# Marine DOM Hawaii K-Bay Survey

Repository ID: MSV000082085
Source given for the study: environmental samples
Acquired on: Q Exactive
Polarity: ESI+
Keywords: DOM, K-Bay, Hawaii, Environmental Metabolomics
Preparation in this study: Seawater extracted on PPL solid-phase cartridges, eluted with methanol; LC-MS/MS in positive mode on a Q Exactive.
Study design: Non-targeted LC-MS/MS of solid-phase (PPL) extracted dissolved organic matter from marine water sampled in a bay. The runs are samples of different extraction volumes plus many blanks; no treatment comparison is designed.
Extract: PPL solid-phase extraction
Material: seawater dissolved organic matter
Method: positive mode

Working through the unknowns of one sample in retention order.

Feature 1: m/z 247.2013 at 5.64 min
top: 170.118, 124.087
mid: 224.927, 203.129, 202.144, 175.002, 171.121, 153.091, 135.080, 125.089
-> Best ion formula, uncertain: C12H27N2O3+.

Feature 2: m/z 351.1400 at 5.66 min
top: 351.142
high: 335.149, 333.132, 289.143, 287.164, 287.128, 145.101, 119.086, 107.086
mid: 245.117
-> Fragments with one fitting formula: 145.101 C11H13+, 119.086 C9H11+, 107.086 C8H11+.

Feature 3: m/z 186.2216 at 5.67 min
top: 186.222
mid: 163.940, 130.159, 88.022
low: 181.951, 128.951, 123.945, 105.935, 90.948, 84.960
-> Best ion formula, uncertain: C12H28N+.

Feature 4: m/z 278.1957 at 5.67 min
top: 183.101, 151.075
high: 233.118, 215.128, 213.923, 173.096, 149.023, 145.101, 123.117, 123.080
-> Fragments with one fitting formula: 145.101 C11H13+.

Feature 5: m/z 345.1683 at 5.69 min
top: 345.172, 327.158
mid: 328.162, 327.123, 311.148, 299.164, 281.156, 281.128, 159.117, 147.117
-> Losses from the precursor: H2O to 327.158, CH2O2 to 299.164. Fragments with one fitting formula: 159.117 C12H15+, 147.117 C11H15+.

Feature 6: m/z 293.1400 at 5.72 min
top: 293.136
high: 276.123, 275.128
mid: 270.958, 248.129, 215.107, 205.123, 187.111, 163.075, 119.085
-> Fragments with one fitting formula: 119.085 C9H11+.

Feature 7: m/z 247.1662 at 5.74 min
top: 124.087 [C6H10N3+ (loss of C6H9N3)]
mid: 224.927, 175.002, 125.090
low: 243.098, 223.920, 182.956, 148.087 [C8H10N3+ (loss of C4H9N3)]
-> Best ion formula, uncertain: C12H19N6+. The call may need more than this one scan.

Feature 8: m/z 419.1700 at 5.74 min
top: 419.168 [C22H27O8+ precursor]
mid: 402.159, 401.159 [C22H25O7+ (loss of H2O)], 355.155 [C21H23O5+ (loss of CH2O2 + H2O)], 341.135, 165.055 [C9H9O3+], 135.080 [C9H11O+], 123.081 [C8H11O+], 119.086 [C9H11+], 109.065 [C7H9O+]
-> Best ion formula, uncertain: C22H27O8+.

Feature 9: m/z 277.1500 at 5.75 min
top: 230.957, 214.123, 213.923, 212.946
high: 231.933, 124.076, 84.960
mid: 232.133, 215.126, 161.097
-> Unknown.

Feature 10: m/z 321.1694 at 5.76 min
top: 321.168 [C18H25O5+ precursor]
high: 303.159 [C18H23O4+ (loss of H2O)], 277.156
mid: 303.125, 285.148 [C18H21O3+ (loss of 2 H2O)], 257.153 [C17H21O2+ (loss of CH2O2 + H2O)], 229.123 [C15H17O2+ (loss of C3H8O3)], 215.143 [C15H19O+ (loss of C3H6O4)], 187.112 [C13H15O+ (loss of C5H10O4)], 159.117 [C12H15+ (loss of C6H10O5)]
-> Ion C18H25O5+, likely [M+H]+ of C18H24O5; structure open.

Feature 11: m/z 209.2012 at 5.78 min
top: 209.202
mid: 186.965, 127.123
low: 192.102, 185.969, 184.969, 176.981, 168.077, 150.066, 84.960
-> Best ion formula, uncertain: C13H25N2+.

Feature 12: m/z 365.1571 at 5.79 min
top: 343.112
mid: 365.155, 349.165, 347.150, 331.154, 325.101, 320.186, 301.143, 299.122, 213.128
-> Ion C19H25O7+, likely [M+H]+ of C19H24O7; structure open. Some main peaks are unassigned, so the spectrum may be mixed.

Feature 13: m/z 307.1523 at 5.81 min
top: 307.153 [C17H23O5+ precursor], 289.142
mid: 290.142, 289.176, 289.110, 243.139 [C16H19O2+ (loss of CH2O2 + H2O)], 240.157, 173.132 [C13H17+ (loss of C4H6O5)], 159.117 [C12H15+ (loss of C5H8O5)], 133.101 [C10H13+ (loss of C7H10O5)]
-> Composition C17H23O5+; not identified further. This scan alone may not settle the call.

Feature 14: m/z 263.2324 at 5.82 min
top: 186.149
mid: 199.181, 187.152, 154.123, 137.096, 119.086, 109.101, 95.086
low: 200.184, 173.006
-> Tentative formulas, best first: C13H31N2O3+ (score 0.23, explains 59%).

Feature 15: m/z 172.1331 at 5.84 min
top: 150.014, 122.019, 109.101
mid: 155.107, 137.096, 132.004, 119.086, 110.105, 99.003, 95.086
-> Ion C9H18NO2+, likely [M+NH4]+ of C9H14O2; structure open. Some main peaks are unassigned, so the spectrum may be mixed.

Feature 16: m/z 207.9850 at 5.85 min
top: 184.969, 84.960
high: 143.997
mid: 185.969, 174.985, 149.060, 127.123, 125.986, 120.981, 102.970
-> Reads as inorganic or metal-containing ion.

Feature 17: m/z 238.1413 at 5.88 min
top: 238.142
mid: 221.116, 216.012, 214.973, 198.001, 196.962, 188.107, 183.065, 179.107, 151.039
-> Best ion formula, uncertain: C11H21NNaO3+. This scan alone may not settle the call.

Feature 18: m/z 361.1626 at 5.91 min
top: 361.163 [C18H26NaO6+ precursor]
mid: 344.155, 343.154, 338.911, 315.159, 297.148, 157.102 [C12H13+], 151.075 [C9H11O2+], 123.081 [C8H11O+], 95.086 [C7H11+]
-> Best ion formula, uncertain: C18H26NaO6+. Another ion of the same compound would help confirm this.

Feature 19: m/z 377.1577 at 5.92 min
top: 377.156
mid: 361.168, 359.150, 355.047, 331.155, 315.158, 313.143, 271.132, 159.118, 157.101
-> Losses from the precursor: CH2O2 + H2O to 313.143. Fragments with one fitting formula: 157.101 C12H13+.

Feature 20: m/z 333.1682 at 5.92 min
top: 333.169 [C19H25O5+ precursor]
mid: 316.158, 315.158 [C19H23O4+ (loss of H2O)], 288.160, 287.164 [C18H23O3+ (loss of CH2O2)], 269.152, 227.142 [C16H19O+ (loss of C3H6O4)], 199.111 [C14H15O+ (loss of C5H10O4)], 171.117 [C13H15+ (loss of C6H10O5)], 119.085 [C9H11+]
-> Best ion formula, uncertain: C19H25O5+.

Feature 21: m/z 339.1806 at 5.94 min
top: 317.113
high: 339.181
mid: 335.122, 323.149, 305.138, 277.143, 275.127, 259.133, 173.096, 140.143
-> Ion C18H27O6+, likely [M+H]+ of C18H26O6; structure open.

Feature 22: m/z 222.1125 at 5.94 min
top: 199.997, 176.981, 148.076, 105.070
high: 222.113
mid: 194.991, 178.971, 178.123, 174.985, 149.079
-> Composition C12H16NO3+; not identified further. This scan alone may not settle the call. Some main peaks are unassigned, so the spectrum may be mixed.

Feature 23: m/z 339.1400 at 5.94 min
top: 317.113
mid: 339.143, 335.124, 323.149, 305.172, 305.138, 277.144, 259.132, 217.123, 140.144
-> Unknown.

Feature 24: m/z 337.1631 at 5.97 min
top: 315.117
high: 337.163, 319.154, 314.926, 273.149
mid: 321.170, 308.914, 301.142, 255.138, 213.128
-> Ion C18H25O6+, likely [M+H]+ of C18H24O6; structure open.

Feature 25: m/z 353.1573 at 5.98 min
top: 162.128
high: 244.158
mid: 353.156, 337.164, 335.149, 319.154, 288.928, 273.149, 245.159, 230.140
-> Best ion formula, uncertain: C18H25O7+. Some main peaks are unassigned, so the spectrum may be mixed.

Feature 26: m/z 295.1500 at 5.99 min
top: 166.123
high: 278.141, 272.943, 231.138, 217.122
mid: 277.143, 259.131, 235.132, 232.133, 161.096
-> Tentative formulas, best first: C11H23N2O7+ (score 0.26, explains 32%).

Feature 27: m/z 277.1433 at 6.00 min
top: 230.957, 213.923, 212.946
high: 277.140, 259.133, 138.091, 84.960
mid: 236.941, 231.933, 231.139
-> Composition C16H21O4+; not identified further. This scan alone may not settle the call. Some main peaks are unassigned, so the spectrum may be mixed.

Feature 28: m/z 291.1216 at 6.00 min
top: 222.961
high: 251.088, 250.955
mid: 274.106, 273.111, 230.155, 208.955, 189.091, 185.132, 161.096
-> Losses from the precursor: H2O to 273.111.

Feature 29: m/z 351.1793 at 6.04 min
top: 351.180 [C19H27O6+ precursor]
high: 335.149 [C18H23O6+ (loss of CH4)], 334.167, 311.056, 286.933
mid: 333.168 [C19H25O5+ (loss of H2O)], 317.138 [C18H21O5+ (loss of CH6O)], 287.164 [C18H23O3+ (loss of CH2O2 + H2O)], 287.127 [C17H19O4+ (loss of C2H8O2)], 171.117 [C13H15+ (loss of C6H12O6)]
-> Best ion formula, uncertain: C19H27O6+.

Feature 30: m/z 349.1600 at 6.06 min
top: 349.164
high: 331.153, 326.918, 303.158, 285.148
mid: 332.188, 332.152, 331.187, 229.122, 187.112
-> No confident match or formula.
